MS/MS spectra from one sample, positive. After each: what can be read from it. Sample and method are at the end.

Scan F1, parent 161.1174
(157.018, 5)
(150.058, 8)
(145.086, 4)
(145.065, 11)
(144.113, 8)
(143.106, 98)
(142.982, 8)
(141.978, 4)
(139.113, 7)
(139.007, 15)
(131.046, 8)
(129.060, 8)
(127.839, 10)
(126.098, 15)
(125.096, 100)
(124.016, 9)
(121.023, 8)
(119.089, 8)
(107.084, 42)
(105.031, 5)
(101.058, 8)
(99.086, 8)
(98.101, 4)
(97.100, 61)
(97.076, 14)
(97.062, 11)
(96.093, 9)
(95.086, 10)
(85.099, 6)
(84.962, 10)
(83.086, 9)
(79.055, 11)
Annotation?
C8H17O3+; most likely C8H16O3 as [M+H]+. No structure assigned. A better scan would help confirm this. (p = 0.93). It comes off at 2.8 min.
Peaks:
- 79.055 C6H7+ (C2H10O3 lost)
- 83.086 C6H11+ (C2H6O3 lost)
- 95.086 C7H11+ (CH6O3 lost)
- 125.096 C8H13O+ (2 H2O lost)
- 143.106 C8H15O2+ (H2O lost)
Structure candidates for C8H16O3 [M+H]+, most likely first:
- 3-Hydroxyoctanoic acid, CCCCCC(O)CC(=O)O: 0.35
- 7-Hydroxyoctanoic acid, CC(O)CCCCCC(=O)O: 0.16
- 8-Hydroxyoctanoic acid, O=C(O)CCCCCCCO: 0.14
- 4-hydroxy-octanoic acid, CCCCC(O)CCC(=O)O: 0.03
- other: 0.32

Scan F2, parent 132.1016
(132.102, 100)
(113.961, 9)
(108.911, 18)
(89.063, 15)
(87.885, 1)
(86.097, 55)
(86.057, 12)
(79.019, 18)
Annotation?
C6H14NO2+; most likely C6H13NO2 as [M+H]+. No structure assigned. It comes off at 3.4 min.

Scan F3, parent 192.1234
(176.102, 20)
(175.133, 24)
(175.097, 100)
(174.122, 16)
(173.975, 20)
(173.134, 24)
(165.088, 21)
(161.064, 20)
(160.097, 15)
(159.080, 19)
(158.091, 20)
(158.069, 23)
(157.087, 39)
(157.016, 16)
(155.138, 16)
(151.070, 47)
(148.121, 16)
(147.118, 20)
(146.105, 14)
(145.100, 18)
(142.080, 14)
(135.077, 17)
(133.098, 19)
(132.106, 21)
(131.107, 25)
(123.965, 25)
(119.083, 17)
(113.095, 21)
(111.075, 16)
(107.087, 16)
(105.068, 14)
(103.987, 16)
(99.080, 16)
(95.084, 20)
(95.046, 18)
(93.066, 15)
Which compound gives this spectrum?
Composition C8H18NO4+; not identified further. Much of the strong signal is not assigned to this ion. It comes off at 2.7 min.

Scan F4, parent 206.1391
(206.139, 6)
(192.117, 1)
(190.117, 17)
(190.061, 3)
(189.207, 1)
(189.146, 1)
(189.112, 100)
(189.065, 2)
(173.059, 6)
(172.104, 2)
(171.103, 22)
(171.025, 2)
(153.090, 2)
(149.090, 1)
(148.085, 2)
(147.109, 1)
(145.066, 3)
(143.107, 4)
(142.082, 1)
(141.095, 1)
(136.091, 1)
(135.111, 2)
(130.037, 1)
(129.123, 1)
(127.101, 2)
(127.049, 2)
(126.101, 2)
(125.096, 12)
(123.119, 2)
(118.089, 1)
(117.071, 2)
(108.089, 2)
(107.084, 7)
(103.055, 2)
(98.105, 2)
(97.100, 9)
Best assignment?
[M+NH4]+ of C9H16O4, probably Azelaic acid, O=C(O)CCCCCCCC(=O)O. Class: Fatty Acyls. (p = 0.85). It comes off at 3.1 min.
Peaks:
- 97.100 C7H13+
- 125.096 C8H13O+ (CH7NO3 lost)
- 171.103 C9H15O3+ (H2O + NH3 lost)
- 189.112 C9H17O4+ (NH3 lost)
- 206.139 C9H20NO4+ precursor
Structure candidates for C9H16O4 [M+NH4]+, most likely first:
- Azelaic acid, O=C(O)CCCCCCCC(=O)O: 0.85
- other: 0.15

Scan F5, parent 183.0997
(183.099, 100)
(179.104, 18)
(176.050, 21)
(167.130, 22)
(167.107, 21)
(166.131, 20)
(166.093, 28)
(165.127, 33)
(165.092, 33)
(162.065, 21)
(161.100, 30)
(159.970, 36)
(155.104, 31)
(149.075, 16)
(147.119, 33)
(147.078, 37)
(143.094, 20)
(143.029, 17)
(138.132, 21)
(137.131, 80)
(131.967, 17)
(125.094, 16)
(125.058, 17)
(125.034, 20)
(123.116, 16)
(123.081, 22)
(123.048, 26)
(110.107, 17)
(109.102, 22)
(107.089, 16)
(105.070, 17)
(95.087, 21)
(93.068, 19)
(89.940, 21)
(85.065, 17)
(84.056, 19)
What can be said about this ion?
Tentative composition C6H11N6O+. A better scan would help confirm this. Much of the strong signal is not assigned to this ion. It comes off at 3.4 min.

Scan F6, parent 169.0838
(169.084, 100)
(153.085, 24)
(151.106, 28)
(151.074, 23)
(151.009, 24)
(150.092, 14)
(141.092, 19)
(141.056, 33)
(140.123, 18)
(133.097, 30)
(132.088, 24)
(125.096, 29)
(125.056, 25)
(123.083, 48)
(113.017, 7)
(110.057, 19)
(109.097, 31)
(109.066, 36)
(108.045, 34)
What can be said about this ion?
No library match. Formula: undetermined. Neutral losses: H2O to 151.074. Fragments with one fitting formula: 108.045 C6H6NO+. It comes off at 3.1 min.

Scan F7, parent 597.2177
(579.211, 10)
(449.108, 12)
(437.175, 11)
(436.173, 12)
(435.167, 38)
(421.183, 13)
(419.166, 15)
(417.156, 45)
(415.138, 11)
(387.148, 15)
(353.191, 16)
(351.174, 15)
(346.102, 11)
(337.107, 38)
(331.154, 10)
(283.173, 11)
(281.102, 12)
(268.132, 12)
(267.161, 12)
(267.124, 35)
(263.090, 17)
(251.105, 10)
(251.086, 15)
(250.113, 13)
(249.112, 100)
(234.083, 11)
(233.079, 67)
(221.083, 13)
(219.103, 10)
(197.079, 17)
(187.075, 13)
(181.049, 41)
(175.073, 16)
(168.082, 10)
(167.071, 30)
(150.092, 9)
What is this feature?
Tentative composition C28H37O14+. (p = 0.59). It comes off at 3.0 min.
Peaks:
- 167.071 C9H11O3+
- 181.049 C9H9O4+
- 187.075 C12H11O2+
- 249.112 C14H17O4+
- 251.086 C20H11+
- 251.105 C17H15O2+
- 263.090 C14H15O5+
- 267.124 C14H19O5+
- 268.132 C14H20O5+•
- 281.102 C14H17O6+
- 331.154 C19H23O5+
- 351.174 C26H23O+
- 353.191 C26H25O+
- 387.148 C14H27O12+
- 415.138 C22H23O8+
- 417.156 C22H25O8+
- 421.183 C22H29O8+
- 435.167 C22H27O9+
- 449.108 C21H21O11+

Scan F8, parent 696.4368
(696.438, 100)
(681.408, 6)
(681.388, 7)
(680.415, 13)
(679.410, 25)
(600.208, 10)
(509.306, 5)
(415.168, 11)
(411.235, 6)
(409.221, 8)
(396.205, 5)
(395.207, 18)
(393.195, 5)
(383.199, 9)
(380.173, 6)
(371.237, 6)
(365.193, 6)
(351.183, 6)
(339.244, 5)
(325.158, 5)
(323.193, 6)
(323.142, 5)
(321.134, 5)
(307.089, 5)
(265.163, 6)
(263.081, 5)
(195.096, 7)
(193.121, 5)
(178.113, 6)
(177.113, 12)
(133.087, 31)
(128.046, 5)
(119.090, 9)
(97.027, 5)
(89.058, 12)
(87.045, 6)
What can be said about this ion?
Tentative composition C30H66NO16+. The call may need more than this one scan. It comes off at 3.2 min.

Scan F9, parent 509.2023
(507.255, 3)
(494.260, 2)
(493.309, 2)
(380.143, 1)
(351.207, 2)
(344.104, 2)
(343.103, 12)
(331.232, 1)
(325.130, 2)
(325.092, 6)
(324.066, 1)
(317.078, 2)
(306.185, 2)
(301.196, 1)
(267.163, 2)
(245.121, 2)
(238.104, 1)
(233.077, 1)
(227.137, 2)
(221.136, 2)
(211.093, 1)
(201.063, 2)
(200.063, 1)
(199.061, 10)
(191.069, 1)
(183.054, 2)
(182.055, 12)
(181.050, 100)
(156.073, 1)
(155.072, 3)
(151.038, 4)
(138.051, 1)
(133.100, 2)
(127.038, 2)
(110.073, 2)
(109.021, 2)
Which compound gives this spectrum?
Tentative composition C25H33O11+. A better scan would help confirm this. (p = 0.75). It comes off at 3.4 min.
Peaks:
- 181.050 C9H9O4+
- 325.092 C15H17O8+
- 343.103 C15H19O9+

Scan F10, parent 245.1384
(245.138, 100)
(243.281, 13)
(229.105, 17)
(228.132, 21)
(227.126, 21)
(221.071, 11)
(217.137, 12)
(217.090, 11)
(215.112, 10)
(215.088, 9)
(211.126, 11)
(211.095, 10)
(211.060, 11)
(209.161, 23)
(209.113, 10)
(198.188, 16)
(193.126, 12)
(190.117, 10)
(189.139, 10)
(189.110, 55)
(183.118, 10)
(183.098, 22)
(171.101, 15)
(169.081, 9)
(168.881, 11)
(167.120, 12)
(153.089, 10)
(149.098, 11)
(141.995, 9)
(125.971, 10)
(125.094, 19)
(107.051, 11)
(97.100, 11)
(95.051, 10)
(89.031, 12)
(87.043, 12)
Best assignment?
Tentative composition C12H21O5+. A better scan would help confirm this. Much of the strong signal is not assigned to this ion. It comes off at 3.1 min.

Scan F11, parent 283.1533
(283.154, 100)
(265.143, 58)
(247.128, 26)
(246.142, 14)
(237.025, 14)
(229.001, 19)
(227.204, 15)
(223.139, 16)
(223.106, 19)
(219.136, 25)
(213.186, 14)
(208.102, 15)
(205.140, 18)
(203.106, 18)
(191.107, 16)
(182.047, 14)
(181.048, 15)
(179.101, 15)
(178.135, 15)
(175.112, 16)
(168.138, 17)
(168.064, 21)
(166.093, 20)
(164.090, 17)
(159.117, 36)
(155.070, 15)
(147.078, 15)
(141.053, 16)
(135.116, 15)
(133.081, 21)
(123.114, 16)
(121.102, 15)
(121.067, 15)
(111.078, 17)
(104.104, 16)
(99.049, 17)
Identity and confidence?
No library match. Formula: undetermined. Neutral losses: H2O to 265.143, CH2O2 + H2O to 219.136. Fragments with one fitting formula: 159.117 C12H15+. It comes off at 2.8 min.

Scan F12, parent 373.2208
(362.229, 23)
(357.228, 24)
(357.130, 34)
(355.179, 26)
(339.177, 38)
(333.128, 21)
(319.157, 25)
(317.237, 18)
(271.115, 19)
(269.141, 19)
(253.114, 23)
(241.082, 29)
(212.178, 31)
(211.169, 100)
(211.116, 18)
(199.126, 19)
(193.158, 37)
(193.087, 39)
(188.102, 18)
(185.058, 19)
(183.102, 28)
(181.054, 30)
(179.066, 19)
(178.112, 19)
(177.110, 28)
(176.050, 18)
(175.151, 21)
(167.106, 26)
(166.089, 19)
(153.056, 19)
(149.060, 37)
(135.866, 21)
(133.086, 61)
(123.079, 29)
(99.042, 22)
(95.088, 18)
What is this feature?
Tentative composition C19H33O7+. A better scan would help confirm this. Much of the strong signal is not assigned to this ion. It comes off at 3.2 min.

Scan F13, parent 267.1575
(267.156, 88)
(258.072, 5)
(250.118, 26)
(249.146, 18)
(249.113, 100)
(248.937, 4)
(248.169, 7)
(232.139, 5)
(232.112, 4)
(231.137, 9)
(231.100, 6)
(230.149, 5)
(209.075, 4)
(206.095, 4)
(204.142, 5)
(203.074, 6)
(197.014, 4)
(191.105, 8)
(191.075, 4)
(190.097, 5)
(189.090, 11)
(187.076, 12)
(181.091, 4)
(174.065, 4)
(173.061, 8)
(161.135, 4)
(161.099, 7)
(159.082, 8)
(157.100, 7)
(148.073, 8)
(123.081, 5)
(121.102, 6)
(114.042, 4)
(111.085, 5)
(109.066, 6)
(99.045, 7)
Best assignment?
Tentative composition C13H24NaO4+. Another ion of the same compound would help confirm this. It comes off at 2.7 min.

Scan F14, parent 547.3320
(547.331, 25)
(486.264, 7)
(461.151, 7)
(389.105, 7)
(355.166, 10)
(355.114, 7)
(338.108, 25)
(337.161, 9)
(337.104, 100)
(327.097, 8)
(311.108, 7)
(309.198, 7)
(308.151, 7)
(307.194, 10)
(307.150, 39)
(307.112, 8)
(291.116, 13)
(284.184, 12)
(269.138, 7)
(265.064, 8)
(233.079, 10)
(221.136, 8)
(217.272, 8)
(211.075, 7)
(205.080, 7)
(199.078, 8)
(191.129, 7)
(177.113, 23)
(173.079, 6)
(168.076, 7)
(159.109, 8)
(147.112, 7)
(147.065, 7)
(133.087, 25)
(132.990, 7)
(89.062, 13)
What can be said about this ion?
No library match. Formula: undetermined. Fragments with one fitting formula: 168.076 C7H10N3O2+, 133.087 C6H13O3+. It comes off at 2.9 min.

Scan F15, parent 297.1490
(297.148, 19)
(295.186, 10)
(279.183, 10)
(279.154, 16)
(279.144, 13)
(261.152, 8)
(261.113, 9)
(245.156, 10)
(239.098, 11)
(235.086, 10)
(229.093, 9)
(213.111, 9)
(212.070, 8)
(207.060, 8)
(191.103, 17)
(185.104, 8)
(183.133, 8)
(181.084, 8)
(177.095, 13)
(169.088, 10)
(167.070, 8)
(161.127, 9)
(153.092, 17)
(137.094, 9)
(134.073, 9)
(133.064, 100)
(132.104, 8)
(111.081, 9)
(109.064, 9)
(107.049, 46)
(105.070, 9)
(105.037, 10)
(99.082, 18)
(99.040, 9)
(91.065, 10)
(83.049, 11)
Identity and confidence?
C19H21O3+; most likely C19H20O3 as [M+H]+. No structure assigned. It comes off at 3.3 min.

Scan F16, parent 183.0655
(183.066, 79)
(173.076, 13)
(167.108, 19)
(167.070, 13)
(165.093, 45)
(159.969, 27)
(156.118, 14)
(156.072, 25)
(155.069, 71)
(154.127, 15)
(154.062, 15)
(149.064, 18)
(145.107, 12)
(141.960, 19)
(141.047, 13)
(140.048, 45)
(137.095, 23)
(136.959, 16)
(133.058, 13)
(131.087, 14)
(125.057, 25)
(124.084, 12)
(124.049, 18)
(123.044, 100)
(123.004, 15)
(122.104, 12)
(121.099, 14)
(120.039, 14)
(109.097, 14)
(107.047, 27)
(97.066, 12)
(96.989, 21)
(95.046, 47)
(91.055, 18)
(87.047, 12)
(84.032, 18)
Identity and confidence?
C9H11O4+; most likely C9H10O4 as [M+H]+. No structure assigned. Much of the strong signal is not assigned to this ion. It comes off at 2.7 min.

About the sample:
Organism or sample type: Homo sapiens
Acquired on: maXis
Preparation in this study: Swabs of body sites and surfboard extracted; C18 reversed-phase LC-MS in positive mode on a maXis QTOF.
Method: C18 reversed phase, positive mode, maXis
Material: skin swab: Foot
Data set: Surferbiome Ireland
Accession: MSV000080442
